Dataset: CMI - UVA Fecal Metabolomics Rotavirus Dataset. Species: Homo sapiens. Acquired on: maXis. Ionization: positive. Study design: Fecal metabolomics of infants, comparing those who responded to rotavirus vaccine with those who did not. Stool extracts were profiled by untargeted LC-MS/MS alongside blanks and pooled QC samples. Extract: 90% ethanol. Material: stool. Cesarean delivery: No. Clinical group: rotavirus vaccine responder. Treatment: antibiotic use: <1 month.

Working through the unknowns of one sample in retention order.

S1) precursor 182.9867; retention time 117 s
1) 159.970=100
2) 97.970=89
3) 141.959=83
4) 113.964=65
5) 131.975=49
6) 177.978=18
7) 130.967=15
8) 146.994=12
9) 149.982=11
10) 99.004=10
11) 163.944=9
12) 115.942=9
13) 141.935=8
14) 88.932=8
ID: Likely inorganic or metal-containing ion.

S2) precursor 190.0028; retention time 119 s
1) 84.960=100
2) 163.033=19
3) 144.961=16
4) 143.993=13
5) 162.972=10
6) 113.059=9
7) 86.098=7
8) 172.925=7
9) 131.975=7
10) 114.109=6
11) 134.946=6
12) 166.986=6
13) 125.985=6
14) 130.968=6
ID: Likely inorganic or metal-containing ion.

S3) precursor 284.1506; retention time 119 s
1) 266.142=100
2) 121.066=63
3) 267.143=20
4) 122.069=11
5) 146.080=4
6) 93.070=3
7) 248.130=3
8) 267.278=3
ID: Ion formula C14H22NO5+; adduct and structure open. This scan alone may not settle the call.

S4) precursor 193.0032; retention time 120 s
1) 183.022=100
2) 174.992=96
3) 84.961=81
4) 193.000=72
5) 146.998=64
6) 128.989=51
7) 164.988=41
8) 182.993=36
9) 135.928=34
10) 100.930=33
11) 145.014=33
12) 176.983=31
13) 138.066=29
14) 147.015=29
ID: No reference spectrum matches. No formula scored well. Mass differences fit H2O to 174.992, CH2O2 to 146.998.

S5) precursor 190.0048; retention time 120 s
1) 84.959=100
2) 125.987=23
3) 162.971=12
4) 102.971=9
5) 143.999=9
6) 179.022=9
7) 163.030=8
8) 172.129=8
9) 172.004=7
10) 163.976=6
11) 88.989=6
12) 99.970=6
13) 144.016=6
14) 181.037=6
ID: Likely inorganic or metal-containing ion.

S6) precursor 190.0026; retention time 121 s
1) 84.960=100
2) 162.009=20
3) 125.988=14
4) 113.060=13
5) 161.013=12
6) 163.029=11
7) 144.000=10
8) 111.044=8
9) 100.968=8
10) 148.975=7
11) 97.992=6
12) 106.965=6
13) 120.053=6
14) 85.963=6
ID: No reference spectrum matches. No formula scored well. Mass differences fit CO to 162.009.

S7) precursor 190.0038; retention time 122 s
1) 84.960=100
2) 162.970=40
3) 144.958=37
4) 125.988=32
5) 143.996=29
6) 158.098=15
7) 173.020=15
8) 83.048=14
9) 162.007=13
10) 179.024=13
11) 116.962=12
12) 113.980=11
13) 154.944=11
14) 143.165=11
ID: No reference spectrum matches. No formula scored well. Mass differences fit CH2O2 + H2O to 125.988.

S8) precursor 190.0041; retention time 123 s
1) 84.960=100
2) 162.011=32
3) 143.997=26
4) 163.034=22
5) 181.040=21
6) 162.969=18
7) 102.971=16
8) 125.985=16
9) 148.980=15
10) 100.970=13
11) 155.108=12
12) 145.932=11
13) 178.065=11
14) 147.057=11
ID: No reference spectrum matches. No formula scored well. Mass differences fit CO to 162.011.

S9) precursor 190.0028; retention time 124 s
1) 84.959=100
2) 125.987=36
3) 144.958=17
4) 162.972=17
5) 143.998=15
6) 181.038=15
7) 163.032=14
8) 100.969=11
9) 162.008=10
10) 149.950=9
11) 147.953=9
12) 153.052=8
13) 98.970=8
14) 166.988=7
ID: Likely inorganic or metal-containing ion.

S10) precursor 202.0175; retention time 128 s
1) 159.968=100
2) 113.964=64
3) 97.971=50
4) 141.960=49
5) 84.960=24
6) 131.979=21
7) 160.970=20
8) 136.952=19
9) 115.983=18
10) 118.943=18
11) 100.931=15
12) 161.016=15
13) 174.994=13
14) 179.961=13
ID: Likely inorganic or metal-containing ion.

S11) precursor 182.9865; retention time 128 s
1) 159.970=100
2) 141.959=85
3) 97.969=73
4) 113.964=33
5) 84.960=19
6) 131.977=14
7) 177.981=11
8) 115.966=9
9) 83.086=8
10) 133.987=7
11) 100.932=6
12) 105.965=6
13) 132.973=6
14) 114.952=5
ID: Likely inorganic or metal-containing ion.

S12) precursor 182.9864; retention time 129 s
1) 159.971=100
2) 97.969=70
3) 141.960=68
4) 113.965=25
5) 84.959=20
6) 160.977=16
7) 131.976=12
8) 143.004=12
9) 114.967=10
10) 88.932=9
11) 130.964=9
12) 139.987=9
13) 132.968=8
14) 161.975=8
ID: Likely inorganic or metal-containing ion.

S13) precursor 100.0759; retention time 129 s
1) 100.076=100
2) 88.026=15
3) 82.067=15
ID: Ion formula C5H10NO+; adduct and structure open. This scan alone may not settle the call.

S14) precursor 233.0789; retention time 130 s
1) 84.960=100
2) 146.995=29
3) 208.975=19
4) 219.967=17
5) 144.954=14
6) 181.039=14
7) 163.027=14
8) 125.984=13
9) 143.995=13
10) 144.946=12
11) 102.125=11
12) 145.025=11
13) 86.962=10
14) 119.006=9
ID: Ion formula probably C11H14NaO4+. This scan alone may not settle the call. Much of the strong signal is not assigned to this ion.

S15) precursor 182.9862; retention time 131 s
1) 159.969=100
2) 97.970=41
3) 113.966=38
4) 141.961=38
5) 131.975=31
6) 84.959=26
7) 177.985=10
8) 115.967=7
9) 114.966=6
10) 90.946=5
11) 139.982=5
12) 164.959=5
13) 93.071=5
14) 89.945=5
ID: Likely inorganic or metal-containing ion.

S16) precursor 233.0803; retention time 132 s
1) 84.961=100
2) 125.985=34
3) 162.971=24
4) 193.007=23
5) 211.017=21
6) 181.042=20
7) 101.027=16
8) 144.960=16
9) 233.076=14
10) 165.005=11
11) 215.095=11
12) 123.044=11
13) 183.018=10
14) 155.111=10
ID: Ion formula probably C11H14NaO4+. Another ion of the same compound would help confirm this. Much of the strong signal is not assigned to this ion.

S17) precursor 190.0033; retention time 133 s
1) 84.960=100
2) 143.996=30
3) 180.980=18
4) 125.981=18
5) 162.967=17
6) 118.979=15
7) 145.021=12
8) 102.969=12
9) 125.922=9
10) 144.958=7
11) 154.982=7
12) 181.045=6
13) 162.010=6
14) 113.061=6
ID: Likely inorganic or metal-containing ion. This scan alone may not settle the call.

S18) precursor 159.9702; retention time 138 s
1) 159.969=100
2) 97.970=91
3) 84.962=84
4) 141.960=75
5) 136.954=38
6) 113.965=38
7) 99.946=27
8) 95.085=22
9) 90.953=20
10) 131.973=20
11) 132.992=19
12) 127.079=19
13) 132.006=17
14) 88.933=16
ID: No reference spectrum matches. No formula scored well. Mass differences fit H2O to 141.960, CH2O2 to 113.965.

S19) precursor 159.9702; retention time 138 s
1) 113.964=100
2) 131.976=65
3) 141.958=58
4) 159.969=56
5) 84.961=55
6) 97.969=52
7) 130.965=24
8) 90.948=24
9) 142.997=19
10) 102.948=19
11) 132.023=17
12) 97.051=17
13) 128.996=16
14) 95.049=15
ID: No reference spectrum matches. No formula scored well. Mass differences fit CO to 131.976, CH2O2 to 113.964.

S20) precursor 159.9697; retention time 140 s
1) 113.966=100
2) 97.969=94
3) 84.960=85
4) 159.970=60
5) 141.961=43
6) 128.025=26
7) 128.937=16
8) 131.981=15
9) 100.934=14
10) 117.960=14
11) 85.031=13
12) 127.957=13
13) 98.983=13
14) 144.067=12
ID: Likely inorganic or metal-containing ion.

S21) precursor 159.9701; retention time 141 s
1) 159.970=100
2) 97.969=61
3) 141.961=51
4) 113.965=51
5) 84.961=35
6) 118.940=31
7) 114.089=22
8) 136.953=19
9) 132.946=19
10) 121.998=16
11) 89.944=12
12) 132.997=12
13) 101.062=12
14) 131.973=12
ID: Ion formula probably C4H2NO4S+. This scan alone may not settle the call.

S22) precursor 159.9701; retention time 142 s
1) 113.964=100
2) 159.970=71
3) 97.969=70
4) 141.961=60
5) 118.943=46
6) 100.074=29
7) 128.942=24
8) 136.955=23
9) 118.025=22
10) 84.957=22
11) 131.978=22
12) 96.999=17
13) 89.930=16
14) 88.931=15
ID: Ion formula probably C4H2NO4S+.

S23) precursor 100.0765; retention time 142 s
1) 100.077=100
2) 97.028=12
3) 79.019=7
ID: Ion formula C5H10NO+; adduct and structure open. This scan alone may not settle the call.

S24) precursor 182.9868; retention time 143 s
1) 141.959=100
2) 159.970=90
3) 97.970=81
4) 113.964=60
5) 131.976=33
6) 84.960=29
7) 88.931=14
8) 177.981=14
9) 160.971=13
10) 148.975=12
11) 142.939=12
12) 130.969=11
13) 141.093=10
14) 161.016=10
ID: Likely inorganic or metal-containing ion.

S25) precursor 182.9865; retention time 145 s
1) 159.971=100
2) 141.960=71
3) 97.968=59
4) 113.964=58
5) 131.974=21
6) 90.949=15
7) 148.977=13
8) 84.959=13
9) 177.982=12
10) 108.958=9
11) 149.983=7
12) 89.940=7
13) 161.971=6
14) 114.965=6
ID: Likely inorganic or metal-containing ion.

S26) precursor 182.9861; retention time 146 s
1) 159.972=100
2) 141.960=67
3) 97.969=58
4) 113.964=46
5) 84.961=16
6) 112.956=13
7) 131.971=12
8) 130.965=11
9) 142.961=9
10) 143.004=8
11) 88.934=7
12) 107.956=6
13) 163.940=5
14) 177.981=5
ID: Likely inorganic or metal-containing ion.

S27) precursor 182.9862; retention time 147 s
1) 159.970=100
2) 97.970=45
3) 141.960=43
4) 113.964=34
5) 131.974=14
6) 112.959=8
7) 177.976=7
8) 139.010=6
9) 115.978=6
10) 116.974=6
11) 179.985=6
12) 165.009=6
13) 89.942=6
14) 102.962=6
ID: Likely inorganic or metal-containing ion.

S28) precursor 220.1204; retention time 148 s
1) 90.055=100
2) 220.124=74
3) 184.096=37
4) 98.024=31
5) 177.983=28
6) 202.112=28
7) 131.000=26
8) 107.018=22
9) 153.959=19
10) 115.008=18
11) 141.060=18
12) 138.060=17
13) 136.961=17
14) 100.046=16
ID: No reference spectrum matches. No formula scored well.

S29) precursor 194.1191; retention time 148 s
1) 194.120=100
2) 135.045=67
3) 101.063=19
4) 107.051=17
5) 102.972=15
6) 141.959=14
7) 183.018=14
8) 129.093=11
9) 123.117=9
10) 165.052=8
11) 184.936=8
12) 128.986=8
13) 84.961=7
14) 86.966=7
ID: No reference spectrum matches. No formula scored well. Mass differences fit C3H9N to 135.045.
